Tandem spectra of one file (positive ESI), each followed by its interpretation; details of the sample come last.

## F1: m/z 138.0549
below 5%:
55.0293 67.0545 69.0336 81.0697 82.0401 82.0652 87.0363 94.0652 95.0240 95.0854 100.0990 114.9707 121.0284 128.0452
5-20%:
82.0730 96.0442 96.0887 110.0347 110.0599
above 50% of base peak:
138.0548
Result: Composition C7H8NO2+; not identified further. It comes off at 4.3 min.

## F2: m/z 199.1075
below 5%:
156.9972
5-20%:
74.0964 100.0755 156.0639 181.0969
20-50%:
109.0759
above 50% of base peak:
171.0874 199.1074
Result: Composition C9H15N2O3+; not identified further. A better scan would help confirm this. It comes off at 4.3 min.

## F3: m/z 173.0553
below 5%:
59.0494 [C3H7O+] 85.0284 [C4H5O2+ (loss of C2H4N2O2)] 97.0283 [C5H5O2+ (loss of CH4N2O2)] 130.0857 137.0702
5-20%:
99.0440 [C5H7O2+ (loss of CH2N2O2)] 115.0863 127.0398 127.0503 [C5H7N2O2+ (loss of CH2O2)] 131.1180 143.0336 155.0449 [C6H7N2O3+ (loss of H2O)] 155.0812 173.0570 [C6H9N2O4+ precursor]
20-50%:
57.0338 [C3H5O+] 99.0077 [C4H3O3+ (loss of C2H6N2O)] 113.1072 114.0911 156.1129
above 50% of base peak:
84.0444 [C4H6NO+ (loss of C2H3NO3)] 117.0181 [C4H5O4+ (loss of C2H4N2)]
Result: Likely formula C6H8N2O4 ([M+H]+, ion C6H9N2O4+). Confidence 0.81. It comes off at 4.3 min.
Ranked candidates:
  0.20 O=C(O)C1NCC2ONC(=O)C21 as [M+H]+
  0.11 hydantoin-5-propionic acid, O=C(O)CCC1NC(=O)NC1=O as [M+H]+
  0.09 O=C1NOC2C1CNC2C(=O)O as [M+H]+
  0.04 N-carbamyl-glutamine, NC(=O)NC(CCC(=O)O)C(=O)O as [M+H-H2O]+
  0.56 none of these

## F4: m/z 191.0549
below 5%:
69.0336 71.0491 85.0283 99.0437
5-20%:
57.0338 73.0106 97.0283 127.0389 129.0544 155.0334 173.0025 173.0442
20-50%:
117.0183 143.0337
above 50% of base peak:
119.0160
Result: Composition C7H11O6+; not identified further. It comes off at 4.3 min.

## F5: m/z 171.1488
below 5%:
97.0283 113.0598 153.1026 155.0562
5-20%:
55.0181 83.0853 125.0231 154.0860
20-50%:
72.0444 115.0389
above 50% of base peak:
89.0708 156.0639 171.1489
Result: Likely formula C9H18N2O ([M+H]+, ion C9H19N2O+). It comes off at 4.3 min.

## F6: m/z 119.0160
below 5%:
108.9584
5-20%:
56.9425 62.9901 [CH3OS+ (loss of C3H4O)] 69.0336 [C4H5O+ (loss of H2OS)] 72.9371 90.9476 116.9663
20-50%:
59.9304 91.0212 [C3H7OS+ (loss of CO)]
above 50% of base peak:
73.0106 [C3H5S+ (loss of CH2O2)] 91.0541 119.0160 [C4H7O2S+ precursor]
Result: Ion formula probably C4H7O2S+. Confidence 0.64. It comes off at 4.3 min.

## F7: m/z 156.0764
below 5%:
111.0551 [C5H7N2O+ (loss of CH3NO)]
5-20%:
110.0964 132.9583 138.0551
20-50%:
156.0767 [C6H10N3O2+ precursor]
above 50% of base peak:
110.0712 [C5H8N3+ histidine immonium]
Result: [M+H]+ of C6H9N3O2, probably histidine, NC(Cc1c[nH]cn1)C(=O)O. Confidence 0.73. It comes off at 4.3 min.
Ranked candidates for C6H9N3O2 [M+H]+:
  0.73 histidine, NC(Cc1c[nH]cn1)C(=O)O
  0.27 none of these

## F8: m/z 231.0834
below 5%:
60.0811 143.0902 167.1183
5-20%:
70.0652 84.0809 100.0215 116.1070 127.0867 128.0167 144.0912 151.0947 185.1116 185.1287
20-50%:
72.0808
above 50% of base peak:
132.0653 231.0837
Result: Fragments with one fitting formula: 127.0867 C6H11N2O+, 72.0808 C4H10N+, 70.0652 C4H8N+. It comes off at 4.4 min.

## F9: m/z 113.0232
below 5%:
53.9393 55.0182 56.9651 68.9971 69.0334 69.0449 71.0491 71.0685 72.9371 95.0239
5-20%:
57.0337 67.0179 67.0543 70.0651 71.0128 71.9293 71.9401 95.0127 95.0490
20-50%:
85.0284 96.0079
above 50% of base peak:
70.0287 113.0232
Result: Neutral losses: H2O to 95.0127, CO to 85.0284, CH2O2 to 67.0179. Fragments with one fitting formula: 95.0127 C5H3O2+, 85.0284 C4H5O2+, 71.0128 C3H3O2+, 69.0334 C4H5O+, 67.0179 C4H3O+, 57.0337 C3H5O+. It comes off at 4.4 min.

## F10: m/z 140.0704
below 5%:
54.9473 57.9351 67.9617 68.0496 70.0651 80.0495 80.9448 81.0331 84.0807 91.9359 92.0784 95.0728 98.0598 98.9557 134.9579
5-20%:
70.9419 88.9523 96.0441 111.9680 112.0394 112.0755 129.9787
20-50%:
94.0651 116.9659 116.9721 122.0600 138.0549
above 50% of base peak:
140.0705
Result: Composition C7H10NO2+; not identified further. It comes off at 4.4 min.

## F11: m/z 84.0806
5-20%:
71.8796
20-50%:
84.0808 [C5H10N+ precursor]
above 50% of base peak:
56.0497 [C3H6N+ (loss of C2H4)]
Result: Likely formula C5H9N ([M+H]+, ion C5H10N+). A better scan would help confirm this. Confidence 0.90. It comes off at 4.4 min.
Ranked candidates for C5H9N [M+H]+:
  0.12 2-Methylbutyronitrile, CCC(C)C#N
  0.03 1-methyl-1-azaspiro[2.2]pentane, CN1CC12CC2
  0.85 none of these

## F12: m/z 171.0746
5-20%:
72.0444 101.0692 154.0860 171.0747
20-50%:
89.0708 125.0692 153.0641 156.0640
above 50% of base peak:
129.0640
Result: Neutral losses: H2O to 153.0641, C2H2O to 129.0640, CH2O2 to 125.0692. Fragments with one fitting formula: 89.0708 C3H9N2O+, 72.0444 C3H6NO+. It comes off at 4.4 min.

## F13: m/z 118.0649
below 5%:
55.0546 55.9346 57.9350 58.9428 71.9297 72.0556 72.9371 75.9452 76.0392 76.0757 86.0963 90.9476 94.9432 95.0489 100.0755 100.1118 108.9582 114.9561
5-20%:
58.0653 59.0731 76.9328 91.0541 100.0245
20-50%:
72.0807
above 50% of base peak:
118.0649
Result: Composition C8H8N+; not identified further. It comes off at 4.5 min.

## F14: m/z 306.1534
below 5%:
72.0806 [C4H10N+] 103.0387 [C4H7O3+] 127.0385 [C6H7O3+] 144.1017 [C7H14NO2+] 187.1073
5-20%:
60.0809 [C3H10N+] 229.0704 [C10H13O6+ (loss of C3H11NO)]
20-50%:
85.0282 [C4H5O2+] 145.0493 [C6H9O4+]
above 50% of base peak:
306.1541 [C13H24NO7+ precursor]
Result: Probably CAR 6:1;O3, C13H23NO7, as [M+H]+. Confidence 0.85. It comes off at 4.5 min.

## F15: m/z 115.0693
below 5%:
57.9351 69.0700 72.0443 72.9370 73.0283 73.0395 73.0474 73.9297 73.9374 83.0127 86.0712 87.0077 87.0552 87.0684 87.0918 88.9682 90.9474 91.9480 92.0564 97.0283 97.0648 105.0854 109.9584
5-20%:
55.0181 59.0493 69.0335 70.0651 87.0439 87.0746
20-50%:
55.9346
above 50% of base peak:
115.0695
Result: Composition C4H8N3O+; not identified further. The selected precursor is its M+1 isotope peak. It comes off at 4.5 min.

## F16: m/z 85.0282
below 5%:
55.0181 [C3H3O+ (loss of CH2O)] 57.0701 67.0542 71.9518
5-20%:
56.9650
20-50%:
57.0337 [C3H5O+ (loss of CO)]
above 50% of base peak:
85.0283 [C4H5O2+ precursor]
Result: Likely formula C4H4O2 ([M+H]+, ion C4H5O2+). Confidence 0.88. It comes off at 4.5 min.

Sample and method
Organism: Homo sapiens
Preparation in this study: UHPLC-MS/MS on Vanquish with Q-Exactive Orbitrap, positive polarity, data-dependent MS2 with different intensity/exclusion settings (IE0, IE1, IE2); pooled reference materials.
Treatment: smokers
Material: urine
Method: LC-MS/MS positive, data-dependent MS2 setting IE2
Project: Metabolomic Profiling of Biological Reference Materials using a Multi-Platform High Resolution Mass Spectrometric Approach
Tags: Metabolomics, Biofluid
